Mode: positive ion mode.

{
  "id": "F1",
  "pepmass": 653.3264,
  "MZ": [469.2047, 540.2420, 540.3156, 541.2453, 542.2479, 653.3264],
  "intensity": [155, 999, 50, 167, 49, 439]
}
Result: C31H46N6NaO8+; most likely C31H46N6O8 as [M+Na]+. No structure assigned. Another ion of the same compound would help confirm this. RT = 482 s

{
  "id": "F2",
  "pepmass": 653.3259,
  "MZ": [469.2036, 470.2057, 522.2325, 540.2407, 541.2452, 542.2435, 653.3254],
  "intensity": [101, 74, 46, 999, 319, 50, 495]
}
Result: C31H46N6NaO8+; most likely C31H46N6O8 as [M+Na]+. No structure assigned. Another ion of the same compound would help confirm this. RT = 484 s

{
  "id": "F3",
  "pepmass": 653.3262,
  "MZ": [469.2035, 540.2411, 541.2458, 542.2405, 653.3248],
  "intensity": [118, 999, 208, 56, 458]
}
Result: C31H46N6NaO8+; most likely C31H46N6O8 as [M+Na]+. No structure assigned. Another ion of the same compound would help confirm this. RT = 489 s

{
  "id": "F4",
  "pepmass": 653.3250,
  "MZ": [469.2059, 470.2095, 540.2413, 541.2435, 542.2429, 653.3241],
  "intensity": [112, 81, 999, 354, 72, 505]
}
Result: C31H46N6NaO8+; most likely C31H46N6O8 as [M+Na]+. No structure assigned. Another ion of the same compound would help confirm this. RT = 492 s

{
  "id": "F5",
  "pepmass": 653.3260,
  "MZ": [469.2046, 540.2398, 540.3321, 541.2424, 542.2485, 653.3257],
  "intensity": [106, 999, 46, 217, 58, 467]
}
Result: C31H46N6NaO8+; most likely C31H46N6O8 as [M+Na]+. No structure assigned. Another ion of the same compound would help confirm this. RT = 494 s

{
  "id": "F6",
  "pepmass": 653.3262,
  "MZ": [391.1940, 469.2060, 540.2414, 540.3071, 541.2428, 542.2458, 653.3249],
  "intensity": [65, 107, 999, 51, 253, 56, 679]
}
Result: C31H46N6NaO8+; most likely C31H46N6O8 as [M+Na]+. No structure assigned. Another ion of the same compound would help confirm this. RT = 498 s

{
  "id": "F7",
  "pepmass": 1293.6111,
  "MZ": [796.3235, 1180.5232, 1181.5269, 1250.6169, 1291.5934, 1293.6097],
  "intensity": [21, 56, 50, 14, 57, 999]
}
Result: Best ion formula, uncertain: C62H86N12NaO17+. RT = 624 s.
Peaks: 1293.6097: precursor; 1250.6169: C61H85N11NaO16+

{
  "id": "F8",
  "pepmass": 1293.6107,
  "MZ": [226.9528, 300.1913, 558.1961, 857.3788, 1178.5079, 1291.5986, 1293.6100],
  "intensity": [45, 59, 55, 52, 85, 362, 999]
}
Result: Best ion formula, uncertain: C62H86N12NaO17+. This scan alone may not settle the call. RT = 629 s

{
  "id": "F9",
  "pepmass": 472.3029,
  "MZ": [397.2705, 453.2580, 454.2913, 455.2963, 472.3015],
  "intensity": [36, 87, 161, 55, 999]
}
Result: Likely glycodeoxycholic acid, CC(CCC(=O)NCC(=O)O)C1CCC2C3CCC4CC(O)CCC4(C)C3CC(O)C12C or a close isomer (C26H43NO5, [M+Na]+). Class: Steroids and steroid derivatives. RT = 635 s.
Peaks: 472.3015: precursor; 454.2913: C26H41NNaO4+; 397.2705: C24H38NaO3+
Ranked candidates for C26H43NO5 [M+Na]+: glycodeoxycholic acid, CC(CCC(=O)NCC(=O)O)C1CCC2C3CCC4CC(O)CCC4(C)C3CC(O)C12C, p=0.15; Glycohyodeoxycholic acid, CC(CCC(=O)NCC(=O)O)C1CCC2C3CC(O)C4CC(O)CCC4(C)C3CCC12C, p=0.10; CC(CCC(=O)NCC(=O)O)C1CCC2C3C(O)CC4CCCCC4(C)C3CC(O)C12C (in silico), p=0.06; Glycoursodeoxycholic acid, CC(CCC(=O)NCC(=O)O)C1CCC2C3C(O)CC4CC(O)CCC4(C)C3CCC12C, p=0.03; not listed, p=0.66

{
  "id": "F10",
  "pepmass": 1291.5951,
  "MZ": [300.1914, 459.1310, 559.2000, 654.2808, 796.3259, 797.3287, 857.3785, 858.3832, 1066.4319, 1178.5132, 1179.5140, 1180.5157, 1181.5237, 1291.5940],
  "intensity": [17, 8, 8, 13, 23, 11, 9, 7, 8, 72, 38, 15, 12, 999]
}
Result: Best ion formula, uncertain: C62H84N12NaO17+. RT = 641 s.
Ranked candidates for C62H84N12O17 [M+Na]+: Actinomycin X2, Cc1c2oc3c(C)ccc(C(=O)NC4C(=O)NC(C(C)C)C(=O)N5CCCC5C(=O)N(C)CC(=O)N(C)C(C(C)C)C(=O)OC4C)c3nc-2c(C(=O)NC2C(=O)NC(C(C)C)C(=O)N3CC(=O)CC3C(=O)N(C)CC(=O)N(C)C(C(C)C)C(=O)OC2C)c(N)c1=O, p=0.12; RSP 01, Cc1c2oc3c(C)ccc(C(=O)NC4C(=O)NC(C(C)C)C(=O)N5CCCC5C(=O)N(C)CC(=O)N(C)C(C(C)C)C(=O)OC4C)c3nc-2c(C(=O)NC2C(=O)NC(C(C)C)C(=O)N3C(=O)CCC3C(=O)N(C)CC(=O)N(C)C(C(C)C)C(=O)OC2C)c(N)c1=O, p=0.11; Cc1c2oc3c(C)ccc(C(=O)NC4C(=O)NC(C(C)C)C(=O)N5CCCC5C(=O)N(C)CC(=O)N(C)C(C(C)C)C(=O)OC4C(C)C)c3nc-2c(C(=O)NC2C(=O)NC(C(C)C)C(=O)N3CC(=O)CC3C(=O)N(C)CC(=O)N(C)C(C)C(=O)OC2C)c(N)c1=O (in silico), p=0.07; Actinomycin Z4, Cc1c2oc3c(C)ccc(C(=O)NC4C(=O)NC(C(C)C)C(=O)N5C(C)CCC5C(=O)N(C)CC(=O)N(C)C(C(C)C)C(=O)OC4C)c3nc-2c(C(=O)NC2C(=O)NC(C(C)C)C(=O)N3C(C)C(=O)CC3C(=O)N(C)CC(=O)N(C)C(C)C(=O)OC2C)c(N)c1=O, p=0.07; not listed, p=0.63

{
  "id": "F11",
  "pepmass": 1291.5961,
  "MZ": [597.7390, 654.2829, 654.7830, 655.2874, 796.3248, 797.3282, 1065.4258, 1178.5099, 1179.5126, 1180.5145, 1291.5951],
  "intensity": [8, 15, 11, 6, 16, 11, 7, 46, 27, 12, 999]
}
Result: Best ion formula, uncertain: C62H84N12NaO17+. RT = 649 s.
Ranked candidates for C62H84N12O17 [M+Na]+: Actinomycin X2, Cc1c2oc3c(C)ccc(C(=O)NC4C(=O)NC(C(C)C)C(=O)N5CCCC5C(=O)N(C)CC(=O)N(C)C(C(C)C)C(=O)OC4C)c3nc-2c(C(=O)NC2C(=O)NC(C(C)C)C(=O)N3CC(=O)CC3C(=O)N(C)CC(=O)N(C)C(C(C)C)C(=O)OC2C)c(N)c1=O, p=0.12; RSP 01, Cc1c2oc3c(C)ccc(C(=O)NC4C(=O)NC(C(C)C)C(=O)N5CCCC5C(=O)N(C)CC(=O)N(C)C(C(C)C)C(=O)OC4C)c3nc-2c(C(=O)NC2C(=O)NC(C(C)C)C(=O)N3C(=O)CCC3C(=O)N(C)CC(=O)N(C)C(C(C)C)C(=O)OC2C)c(N)c1=O, p=0.11; Cc1c2oc3c(C)ccc(C(=O)NC4C(=O)NC(C(C)C)C(=O)N5CCCC5C(=O)N(C)CC(=O)N(C)C(C(C)C)C(=O)OC4C(C)C)c3nc-2c(C(=O)NC2C(=O)NC(C(C)C)C(=O)N3CC(=O)CC3C(=O)N(C)CC(=O)N(C)C(C)C(=O)OC2C)c(N)c1=O (in silico), p=0.07; Actinomycin Z4, Cc1c2oc3c(C)ccc(C(=O)NC4C(=O)NC(C(C)C)C(=O)N5C(C)CCC5C(=O)N(C)CC(=O)N(C)C(C(C)C)C(=O)OC4C)c3nc-2c(C(=O)NC2C(=O)NC(C(C)C)C(=O)N3C(C)C(=O)CC3C(=O)N(C)CC(=O)N(C)C(C)C(=O)OC2C)c(N)c1=O, p=0.07; not listed, p=0.63

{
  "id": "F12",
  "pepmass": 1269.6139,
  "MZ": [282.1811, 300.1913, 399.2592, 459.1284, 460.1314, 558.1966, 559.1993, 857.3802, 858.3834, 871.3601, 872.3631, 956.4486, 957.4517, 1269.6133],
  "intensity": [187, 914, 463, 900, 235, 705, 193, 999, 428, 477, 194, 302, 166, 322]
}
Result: Tentatively actinomycin X2, Cc1c2oc3c(C)ccc(C(=O)NC4C(=O)NC(C(C)C)C(=O)N5CC(=O)CC5C(=O)N(C)CC(=O)N(C)C(C(C)C)C(=O)OC4C)c3nc-2c(C(=O)NC2C(=O)NC(C(C)C)C(=O)N3CCCC3C(=O)N(C)CC(=O)N(C)C(C(C)C)C(=O)OC2C)c(N)c1=O or a related isomer (C62H84N12O17, [M+H]+). Class: Peptidomimetics. RT = 650 s.
Ranked candidates for C62H84N12O17 [M+H]+: Actinomycin X2, Cc1c2oc3c(C)ccc(C(=O)NC4C(=O)NC(C(C)C)C(=O)N5CCCC5C(=O)N(C)CC(=O)N(C)C(C(C)C)C(=O)OC4C)c3nc-2c(C(=O)NC2C(=O)NC(C(C)C)C(=O)N3CC(=O)CC3C(=O)N(C)CC(=O)N(C)C(C(C)C)C(=O)OC2C)c(N)c1=O, p=0.23; RSP 01, Cc1c2oc3c(C)ccc(C(=O)NC4C(=O)NC(C(C)C)C(=O)N5CCCC5C(=O)N(C)CC(=O)N(C)C(C(C)C)C(=O)OC4C)c3nc-2c(C(=O)NC2C(=O)NC(C(C)C)C(=O)N3C(=O)CCC3C(=O)N(C)CC(=O)N(C)C(C(C)C)C(=O)OC2C)c(N)c1=O, p=0.04; not listed, p=0.73

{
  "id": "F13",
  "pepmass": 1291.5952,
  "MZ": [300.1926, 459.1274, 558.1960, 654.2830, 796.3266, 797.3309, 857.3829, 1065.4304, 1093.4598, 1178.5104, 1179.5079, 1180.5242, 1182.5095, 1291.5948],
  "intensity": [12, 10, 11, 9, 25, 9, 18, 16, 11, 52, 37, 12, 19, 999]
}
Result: Tentatively actinomycin X2, Cc1c2oc3c(C)ccc(C(=O)NC4C(=O)NC(C(C)C)C(=O)N5CC(=O)CC5C(=O)N(C)CC(=O)N(C)C(C(C)C)C(=O)OC4C)c3nc-2c(C(=O)NC2C(=O)NC(C(C)C)C(=O)N3CCCC3C(=O)N(C)CC(=O)N(C)C(C(C)C)C(=O)OC2C)c(N)c1=O or a related isomer (C62H84N12O17, [M+Na]+). Class: Peptidomimetics. Another ion of the same compound would help confirm this. RT = 654 s

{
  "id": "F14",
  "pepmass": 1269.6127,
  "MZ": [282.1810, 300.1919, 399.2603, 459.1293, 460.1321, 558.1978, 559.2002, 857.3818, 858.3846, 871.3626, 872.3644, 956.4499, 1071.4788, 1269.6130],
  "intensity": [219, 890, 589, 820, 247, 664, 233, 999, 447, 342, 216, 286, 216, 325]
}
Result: Tentatively actinomycin X2, Cc1c2oc3c(C)ccc(C(=O)NC4C(=O)NC(C(C)C)C(=O)N5CC(=O)CC5C(=O)N(C)CC(=O)N(C)C(C(C)C)C(=O)OC4C)c3nc-2c(C(=O)NC2C(=O)NC(C(C)C)C(=O)N3CCCC3C(=O)N(C)CC(=O)N(C)C(C(C)C)C(=O)OC2C)c(N)c1=O or a related isomer (C62H84N12O17, [M+H]+). Class: Peptidomimetics. RT = 656 s.
Ranked candidates for C62H84N12O17 [M+H]+: Actinomycin X2, Cc1c2oc3c(C)ccc(C(=O)NC4C(=O)NC(C(C)C)C(=O)N5CCCC5C(=O)N(C)CC(=O)N(C)C(C(C)C)C(=O)OC4C)c3nc-2c(C(=O)NC2C(=O)NC(C(C)C)C(=O)N3CC(=O)CC3C(=O)N(C)CC(=O)N(C)C(C(C)C)C(=O)OC2C)c(N)c1=O, p=0.23; RSP 01, Cc1c2oc3c(C)ccc(C(=O)NC4C(=O)NC(C(C)C)C(=O)N5CCCC5C(=O)N(C)CC(=O)N(C)C(C(C)C)C(=O)OC4C)c3nc-2c(C(=O)NC2C(=O)NC(C(C)C)C(=O)N3C(=O)CCC3C(=O)N(C)CC(=O)N(C)C(C(C)C)C(=O)OC2C)c(N)c1=O, p=0.04; not listed, p=0.73

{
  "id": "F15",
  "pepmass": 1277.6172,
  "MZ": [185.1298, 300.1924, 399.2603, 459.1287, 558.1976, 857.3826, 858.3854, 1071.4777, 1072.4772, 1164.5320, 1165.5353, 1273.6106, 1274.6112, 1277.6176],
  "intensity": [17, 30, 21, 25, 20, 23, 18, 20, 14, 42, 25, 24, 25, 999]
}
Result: Likely Actinomycin D-CD, CCC(C)C1NC(=O)C(NC(=O)c2cccc3oc4c(C)c(=O)c(N)c(C(=O)NC5C(=O)NC(C(C)C)C(=O)N6CCCC6C(=O)N(C)CC(=O)N(C)C(C(C)C)C(=O)OC5C)c-4nc23)C(C)OC(=O)C(C(C)C)N(C)C(=O)CN(C)C(=O)C2CCCN2C1=O or a close isomer (C62H86N12O16, [M+Na]+). RT = 657 s

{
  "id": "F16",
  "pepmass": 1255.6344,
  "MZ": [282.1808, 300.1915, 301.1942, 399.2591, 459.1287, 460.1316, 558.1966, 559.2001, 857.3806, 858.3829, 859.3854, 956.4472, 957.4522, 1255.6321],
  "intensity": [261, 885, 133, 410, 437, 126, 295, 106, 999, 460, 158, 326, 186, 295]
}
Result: Tentatively Actinomycin D, Cc1c2oc3c(C)ccc(C(=O)NC4C(=O)NC(C(C)C)C(=O)N5CCCC5C(=O)N(C)CC(=O)N(C)C(C(C)C)C(=O)OC4C)c3nc-2c(C(=O)NC2C(=O)NC(C(C)C)C(=O)N3CCCC3C(=O)N(C)CC(=O)N(C)C(C(C)C)C(=O)OC2C)c(N)c1=O or a related isomer (C62H86N12O16, [M+H]+). Class: Peptidomimetics. RT = 658 s.
Ranked candidates for C62H86N12O16 [M+H]+: Actinomycin D, Cc1c2oc3c(C)ccc(C(=O)NC4C(=O)NC(C(C)C)C(=O)N5CCCC5C(=O)N(C)CC(=O)N(C)C(C(C)C)C(=O)OC4C)c3nc-2c(C(=O)NC2C(=O)NC(C(C)C)C(=O)N3CCCC3C(=O)N(C)CC(=O)N(C)C(C(C)C)C(=O)OC2C)c(N)c1=O, p=0.67; Cc1c2oc3c(C)ccc(C(N)=O)c3nc-2c(C(=O)N(C2C(=O)NC(C(C)C)C(=O)N3CCCC3C(=O)N(C)CC(=O)N(C)C(C(C)C)C(=O)OC2C)C2C(=O)NC(C(C)C)C(=O)N3CCCC3C(=O)N(C)CC(=O)N(C)C(C(C)C)C(=O)OC2C)c(N)c1=O, p=0.10; Cc1c2nc3c(C)ccc(C(=O)NC4C(=O)NC(C(C)C)C(=O)N5CCCC5C(=O)N(C)CC(=O)N(C)C(C(C)C)C(=O)OC4C)c3oc-2c(C(=O)NC2C(=O)NC(C(C)C)C(=O)N3CCCC3C(=O)N(C)CC(=O)N(C)C(C(C)C)C(=O)OC2C)c(=O)c1N, p=0.07; Actinomycin D-CD, CCC(C)C1NC(=O)C(NC(=O)c2cccc3oc4c(C)c(=O)c(N)c(C(=O)NC5C(=O)NC(C(C)C)C(=O)N6CCCC6C(=O)N(C)CC(=O)N(C)C(C(C)C)C(=O)OC5C)c-4nc23)C(C)OC(=O)C(C(C)C)N(C)C(=O)CN(C)C(=O)C2CCCN2C1=O, p=0.04; Cc1c2oc3c(C)ccc(C(=O)OC(C)C4NC(=O)C(C(C)C)N(C)C(=O)CN(C)C(=O)C5CCCN5C(=O)C(C(C)C)NC4=O)c3nc-2c(C(=O)OC(C)C2NC(=O)C(C(C)C)N(C)C(=O)CN(C)C(=O)C3CCCN3C(=O)C(C(C)C)NC2=O)c(N)c1=O, p=0.04; not listed, p=0.08

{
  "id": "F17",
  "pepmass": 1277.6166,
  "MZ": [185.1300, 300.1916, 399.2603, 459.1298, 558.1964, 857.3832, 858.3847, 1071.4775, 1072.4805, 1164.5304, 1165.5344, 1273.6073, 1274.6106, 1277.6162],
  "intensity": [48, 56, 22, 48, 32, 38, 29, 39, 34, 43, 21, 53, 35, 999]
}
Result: Likely Actinomycin D-CD, CCC(C)C1NC(=O)C(NC(=O)c2cccc3oc4c(C)c(=O)c(N)c(C(=O)NC5C(=O)NC(C(C)C)C(=O)N6CCCC6C(=O)N(C)CC(=O)N(C)C(C(C)C)C(=O)OC5C)c-4nc23)C(C)OC(=O)C(C(C)C)N(C)C(=O)CN(C)C(=O)C2CCCN2C1=O or a close isomer (C62H86N12O16, [M+Na]+). RT = 659 s

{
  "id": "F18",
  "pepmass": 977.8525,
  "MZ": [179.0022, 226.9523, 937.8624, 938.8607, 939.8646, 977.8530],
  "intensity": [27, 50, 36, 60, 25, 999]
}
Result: Likely siloxane background ion. This scan alone may not settle the call. RT = 833 s

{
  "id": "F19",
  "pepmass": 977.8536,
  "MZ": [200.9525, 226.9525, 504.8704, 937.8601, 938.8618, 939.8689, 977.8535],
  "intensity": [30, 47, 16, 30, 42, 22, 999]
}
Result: Likely siloxane background ion. This scan alone may not settle the call. RT = 839 s

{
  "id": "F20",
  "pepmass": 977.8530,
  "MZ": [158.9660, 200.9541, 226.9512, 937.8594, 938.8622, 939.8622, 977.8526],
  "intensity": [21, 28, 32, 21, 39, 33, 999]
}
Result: Likely siloxane background ion. This scan alone may not settle the call. RT = 843 s

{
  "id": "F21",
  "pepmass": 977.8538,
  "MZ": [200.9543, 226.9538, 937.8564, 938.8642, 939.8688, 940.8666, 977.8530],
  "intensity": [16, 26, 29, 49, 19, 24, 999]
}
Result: Likely siloxane background ion. This scan alone may not settle the call. RT = 853 s

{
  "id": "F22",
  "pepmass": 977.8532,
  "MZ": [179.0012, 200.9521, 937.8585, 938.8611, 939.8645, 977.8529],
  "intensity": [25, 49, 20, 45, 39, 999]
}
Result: Likely siloxane background ion. This scan alone may not settle the call. RT = 857 s

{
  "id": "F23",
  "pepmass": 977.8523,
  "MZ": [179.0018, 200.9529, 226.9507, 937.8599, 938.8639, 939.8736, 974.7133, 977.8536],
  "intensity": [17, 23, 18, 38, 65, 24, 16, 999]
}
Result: Likely siloxane background ion. This scan alone may not settle the call. RT = 862 s

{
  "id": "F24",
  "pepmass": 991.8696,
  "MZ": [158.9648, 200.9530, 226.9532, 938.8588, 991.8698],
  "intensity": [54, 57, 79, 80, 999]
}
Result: Likely siloxane background ion. This scan alone may not settle the call. RT = 894 s

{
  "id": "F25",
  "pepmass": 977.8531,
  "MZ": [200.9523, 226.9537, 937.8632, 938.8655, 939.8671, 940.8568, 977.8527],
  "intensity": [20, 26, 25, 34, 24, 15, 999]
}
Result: Likely siloxane background ion. This scan alone may not settle the call. RT = 897 s

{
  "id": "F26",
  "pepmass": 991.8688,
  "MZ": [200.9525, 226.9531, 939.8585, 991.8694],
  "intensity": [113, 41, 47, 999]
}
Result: Likely siloxane background ion. This scan alone may not settle the call. RT = 899 s

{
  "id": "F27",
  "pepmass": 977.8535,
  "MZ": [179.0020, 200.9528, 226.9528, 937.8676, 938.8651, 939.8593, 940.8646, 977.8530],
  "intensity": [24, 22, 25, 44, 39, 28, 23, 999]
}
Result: Likely siloxane background ion. This scan alone may not settle the call. RT = 902 s

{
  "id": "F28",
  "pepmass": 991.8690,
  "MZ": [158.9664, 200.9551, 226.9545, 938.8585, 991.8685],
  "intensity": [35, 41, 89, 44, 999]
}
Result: Likely siloxane background ion. This scan alone may not settle the call. RT = 903 s

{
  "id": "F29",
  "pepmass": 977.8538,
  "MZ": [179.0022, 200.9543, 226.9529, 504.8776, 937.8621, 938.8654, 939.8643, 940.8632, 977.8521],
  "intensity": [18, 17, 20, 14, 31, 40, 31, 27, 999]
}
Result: Likely siloxane background ion. This scan alone may not settle the call. RT = 907 s

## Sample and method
Species: Streptomyces
Mass spectrometer: Bruker maXis ESI Quadrupole TOF
Preparation in this study: Strains grown on YPM agar up to 14 days; agar cores extracted with MeOH, SPE (Evolute ABN), C18 UPLC with water/MeOH 0.1% formic acid gradient, Bruker maXis Q-TOF positive ESI, m/z 150-1550.
Material: agar culture extract
Extract: methanol, solid phase extraction
Medium: YPM agar
Keywords: Streptomyces, Insect-associated
